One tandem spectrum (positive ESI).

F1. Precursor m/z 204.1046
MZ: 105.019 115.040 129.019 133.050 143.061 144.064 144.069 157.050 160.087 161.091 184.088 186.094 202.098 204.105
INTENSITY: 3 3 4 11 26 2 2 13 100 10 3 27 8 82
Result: Neutral losses: H2O to 186.094. Retention 6.7 min.

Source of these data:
Sample origin: Homo sapiens
Mass spectrometer: Q Exactive
Material: cultured cells
Dataset: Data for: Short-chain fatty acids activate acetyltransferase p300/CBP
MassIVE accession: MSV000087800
